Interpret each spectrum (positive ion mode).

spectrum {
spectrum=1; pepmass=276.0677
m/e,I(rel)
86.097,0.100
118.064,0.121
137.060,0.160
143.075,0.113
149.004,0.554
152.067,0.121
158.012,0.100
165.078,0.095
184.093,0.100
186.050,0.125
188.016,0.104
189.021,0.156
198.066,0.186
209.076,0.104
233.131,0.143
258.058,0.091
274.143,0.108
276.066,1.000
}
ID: Low-mass fragments fit 118.064 C8H8N+. Formula candidates: C14H14NO3S+ (score 0.27, explains 53%). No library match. Retention 0.9 min.

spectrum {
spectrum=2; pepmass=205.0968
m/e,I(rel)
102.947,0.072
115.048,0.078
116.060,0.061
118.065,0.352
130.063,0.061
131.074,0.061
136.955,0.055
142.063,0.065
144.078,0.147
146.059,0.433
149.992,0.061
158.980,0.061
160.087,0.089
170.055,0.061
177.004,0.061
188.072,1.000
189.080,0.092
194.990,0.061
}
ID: Ion formula C11H13N2O2+; adduct and structure open. A better scan would help confirm this. Retention 0.9 min.

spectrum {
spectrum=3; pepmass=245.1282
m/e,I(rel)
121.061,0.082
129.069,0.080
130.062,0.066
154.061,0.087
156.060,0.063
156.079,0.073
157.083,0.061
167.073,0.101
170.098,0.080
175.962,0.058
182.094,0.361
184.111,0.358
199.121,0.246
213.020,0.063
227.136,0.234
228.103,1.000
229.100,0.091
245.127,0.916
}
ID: C14H17N2O2+; most likely C14H16N2O2 as [M+H]+. No structure assigned. Retention 0.9 min.

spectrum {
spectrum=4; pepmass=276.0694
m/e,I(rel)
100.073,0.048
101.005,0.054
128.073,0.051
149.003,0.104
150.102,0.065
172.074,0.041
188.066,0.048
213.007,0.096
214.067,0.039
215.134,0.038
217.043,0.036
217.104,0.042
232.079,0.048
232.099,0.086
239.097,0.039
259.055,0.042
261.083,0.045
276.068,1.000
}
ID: Neutral losses: CO2 to 232.079. No formula scored well. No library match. Retention 1.0 min.

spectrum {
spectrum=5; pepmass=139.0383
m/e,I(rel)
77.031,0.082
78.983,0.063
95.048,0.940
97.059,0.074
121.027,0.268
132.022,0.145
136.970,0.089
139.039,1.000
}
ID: C7H7O3+; most likely C7H6O3 as [M+H]+. No structure assigned. (p = 0.70). Retention 1.2 min.
Fragment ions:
  139.039: precursor
  121.027: C7H5O2+
  95.048: C6H7O+
Chance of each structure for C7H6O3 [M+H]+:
  Salicylic acid, O=C(O)c1ccccc1O, p=7%
  1,3-dioxaspiro[3.5]nona-6,7-dien-2-one, O=C1OC2(CC=C=CC2)O1, p=6%
  4-Hydroxybenzoic acid, O=C(O)c1ccc(O)cc1, p=4%
  other, p=83%

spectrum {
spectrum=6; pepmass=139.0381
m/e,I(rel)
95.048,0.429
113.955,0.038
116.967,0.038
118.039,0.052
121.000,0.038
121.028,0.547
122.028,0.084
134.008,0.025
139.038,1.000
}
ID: [M+H]+ of C7H6O3, probably 4-Hydroxybenzoic acid, O=C(O)c1ccc(O)cc1. A better scan would help confirm this. (p = 0.73). Retention 1.2 min.
Fragment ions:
  139.038: precursor
  121.028: C7H5O2+
Chance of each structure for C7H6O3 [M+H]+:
  4-Hydroxybenzoic acid, O=C(O)c1ccc(O)cc1, p=73%
  3-hydroxybenzoic acid, O=C(O)c1cccc(O)c1, p=6%
  other, p=21%

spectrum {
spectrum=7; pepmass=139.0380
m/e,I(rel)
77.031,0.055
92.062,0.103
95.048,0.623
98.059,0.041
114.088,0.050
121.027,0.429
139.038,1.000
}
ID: C7H7O3+; most likely C7H6O3 as [M+H]+. No structure assigned. (p = 0.72). Retention 1.2 min.
Fragment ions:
  139.038: precursor
  121.027: C7H5O2+
  95.048: C6H7O+
Chance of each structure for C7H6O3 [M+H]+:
  Salicylic acid, O=C(O)c1ccccc1O, p=7%
  1,3-dioxaspiro[3.5]nona-6,7-dien-2-one, O=C1OC2(CC=C=CC2)O1, p=6%
  4-Hydroxybenzoic acid, O=C(O)c1ccc(O)cc1, p=4%
  other, p=83%

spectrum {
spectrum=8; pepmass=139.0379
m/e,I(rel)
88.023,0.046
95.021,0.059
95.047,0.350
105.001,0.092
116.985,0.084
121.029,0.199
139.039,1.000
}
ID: Ion formula C7H7O3+; adduct and structure open. A better scan would help confirm this. Retention 1.2 min.

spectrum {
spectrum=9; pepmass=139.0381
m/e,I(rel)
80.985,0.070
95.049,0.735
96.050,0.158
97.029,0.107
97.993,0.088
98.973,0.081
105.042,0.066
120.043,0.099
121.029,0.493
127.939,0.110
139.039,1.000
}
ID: [M+H]+ of C7H6O3, probably 4-Hydroxybenzoic acid, O=C(O)c1ccc(O)cc1. A better scan would help confirm this. (p = 0.72). Retention 1.2 min.
Fragment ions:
  139.039: precursor
  121.029: C7H5O2+
  95.049: C6H7O+
Chance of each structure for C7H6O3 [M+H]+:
  4-Hydroxybenzoic acid, O=C(O)c1ccc(O)cc1, p=72%
  3-hydroxybenzoic acid, O=C(O)c1cccc(O)c1, p=6%
  other, p=22%

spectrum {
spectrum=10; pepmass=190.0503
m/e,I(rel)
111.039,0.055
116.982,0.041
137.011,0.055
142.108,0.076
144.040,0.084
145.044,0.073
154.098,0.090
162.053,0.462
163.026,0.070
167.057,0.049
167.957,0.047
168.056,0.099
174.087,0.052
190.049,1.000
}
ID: C10H8NO3+; most likely C10H7NO3 as [M+H]+. No structure assigned. Retention 1.2 min.

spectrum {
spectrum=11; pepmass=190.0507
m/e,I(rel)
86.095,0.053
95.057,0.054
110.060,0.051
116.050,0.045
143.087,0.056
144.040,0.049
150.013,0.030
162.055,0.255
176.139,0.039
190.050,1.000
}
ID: Ion formula C10H8NO3+; adduct and structure open. A better scan would help confirm this. Retention 1.3 min.

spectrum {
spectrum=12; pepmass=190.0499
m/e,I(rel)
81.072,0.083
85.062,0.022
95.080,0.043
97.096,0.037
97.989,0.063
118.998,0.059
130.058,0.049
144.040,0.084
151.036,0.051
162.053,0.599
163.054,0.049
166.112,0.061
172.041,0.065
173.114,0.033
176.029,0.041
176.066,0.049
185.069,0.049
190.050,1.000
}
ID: Ion formula C10H8NO3+; adduct and structure open. Retention 1.3 min.

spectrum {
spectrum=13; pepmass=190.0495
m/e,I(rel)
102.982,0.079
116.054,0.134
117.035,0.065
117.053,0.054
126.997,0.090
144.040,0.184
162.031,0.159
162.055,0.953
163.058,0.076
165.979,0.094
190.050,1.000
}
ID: [M+H]+ of C10H7NO3, probably Kynurenic acid, O=C(O)c1cc(=O)c2ccccc2[nH]1. A better scan would help confirm this. (p = 0.76). Retention 1.3 min.
Fragment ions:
  190.050: precursor
  162.055: C9H8NO2+
  162.031: C9H6O3+•
Chance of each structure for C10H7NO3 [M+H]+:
  Kynurenic acid, O=C(O)c1cc(=O)c2ccccc2[nH]1, p=76%
  8-hydroxy-2-quinolinecarboxylic acid, O=C(O)c1ccc2cccc(O)c2n1, p=3%
  other, p=21%

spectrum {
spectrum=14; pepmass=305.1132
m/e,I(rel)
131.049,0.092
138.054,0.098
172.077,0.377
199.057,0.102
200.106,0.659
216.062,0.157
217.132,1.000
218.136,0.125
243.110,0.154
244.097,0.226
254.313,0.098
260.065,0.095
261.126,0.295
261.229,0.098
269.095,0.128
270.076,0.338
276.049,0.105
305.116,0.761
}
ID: Neutral losses: H2O + NH3 to 270.076. No formula scored well. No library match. Retention 1.4 min.

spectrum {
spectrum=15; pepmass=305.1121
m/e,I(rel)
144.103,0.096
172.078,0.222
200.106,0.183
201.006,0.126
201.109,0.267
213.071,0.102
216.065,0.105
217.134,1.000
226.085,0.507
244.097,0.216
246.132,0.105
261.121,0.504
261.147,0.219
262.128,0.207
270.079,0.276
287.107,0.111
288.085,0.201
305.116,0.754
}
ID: Neutral losses: NH3 to 288.085, CO2 to 261.121. Formula candidates: C15H17N2O5+ (score 0.79, explains 48%). If right, neutral C15H16N2O5, [M+H]+. Assuming C15H17N2O5+: fragments: 288.085 C15H14NO5+, 261.121 C14H17N2O3+, 244.097 C14H14NO3+, 226.085 C14H12NO2+, 217.134 C13H17N2O+, 216.065 C12H10NO3+, 200.106 C13H14NO+. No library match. Retention 1.5 min.

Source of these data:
Species: Homo sapiens
Acquired on: maXis
Study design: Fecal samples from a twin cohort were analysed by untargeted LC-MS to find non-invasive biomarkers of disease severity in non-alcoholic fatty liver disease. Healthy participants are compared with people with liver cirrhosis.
Material: feces
Method: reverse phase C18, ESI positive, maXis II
Clinical group: healthy
Extract: methanol-water (1:1)
Project: twin study
